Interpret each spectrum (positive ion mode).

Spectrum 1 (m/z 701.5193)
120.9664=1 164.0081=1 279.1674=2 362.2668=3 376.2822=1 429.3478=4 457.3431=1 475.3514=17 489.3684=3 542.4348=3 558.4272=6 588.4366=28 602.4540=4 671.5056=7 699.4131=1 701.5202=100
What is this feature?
Tentative composition C38H70N4NaO6+. A better scan would help confirm this. (p = 0.76). Retention 357 s.
Peak formulas, by exact mass: m/z 701.5202 C38H70N4NaO6+ (precursor); m/z 671.5056 C37H68N4NaO5+ (loss of CH2O)

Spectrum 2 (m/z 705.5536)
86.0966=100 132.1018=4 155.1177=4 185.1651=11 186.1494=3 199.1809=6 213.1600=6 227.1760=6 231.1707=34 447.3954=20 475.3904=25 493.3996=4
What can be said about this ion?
Low-mass fragments fit 86.0966 C5H12N+. Often a marker: 86.0966 (leucine or isoleucine immonium); isomers are possible. Tentative formulas, best first: C38H78N2O7P+ 0.37; C40H73N4O6+ 0.11. Retention 361 s.

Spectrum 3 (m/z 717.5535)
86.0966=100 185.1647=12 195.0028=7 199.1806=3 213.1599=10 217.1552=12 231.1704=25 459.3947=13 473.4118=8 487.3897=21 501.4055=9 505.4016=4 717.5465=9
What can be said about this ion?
Low-mass fragments fit 86.0966 C5H12N+. Often a marker: 86.0966 (leucine or isoleucine immonium); isomers are possible. Tentative formulas, best first: C39H78N2O7P+ 0.38. Retention 362 s.

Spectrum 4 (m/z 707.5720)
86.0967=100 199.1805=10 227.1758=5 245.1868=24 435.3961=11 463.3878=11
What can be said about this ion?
Low-mass fragments fit 86.0967 C5H12N+. Often a marker: 86.0967 (leucine or isoleucine immonium); isomers are possible. Tentative formulas, best first: C45H75N2O4+ 0.47; C38H80N2O7P+ 0.19. Retention 371 s.

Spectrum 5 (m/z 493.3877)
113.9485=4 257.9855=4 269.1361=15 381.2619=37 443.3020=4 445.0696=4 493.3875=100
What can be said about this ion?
Tentative composition C28H54NaO5+. (p = 0.52). Retention 404 s.
Peak formulas, by exact mass: m/z 493.3875 C28H54NaO5+ (precursor); m/z 381.2619 C20H38NaO5+; m/z 269.1361 C12H22NaO5+
Possible structures for C28H54O5 [M+Na]+ (probability): hexadecyl 2-(2-octan-4-yloxy-2-oxoethoxy)acetate, CCCCCCCCCCCCCCCCOC(=O)COCC(=O)OC(CCC)CCCC, p=0.13; none of these, p=0.87

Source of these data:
Source: Bacillus subtilis
Acquired on: Q Exactive
Study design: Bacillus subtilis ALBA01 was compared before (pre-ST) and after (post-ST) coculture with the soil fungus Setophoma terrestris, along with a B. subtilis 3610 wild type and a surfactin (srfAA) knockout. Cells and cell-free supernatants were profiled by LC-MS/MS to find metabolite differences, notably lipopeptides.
Medium: LB
Dataset: Bacilus subtilis fungus interaction II
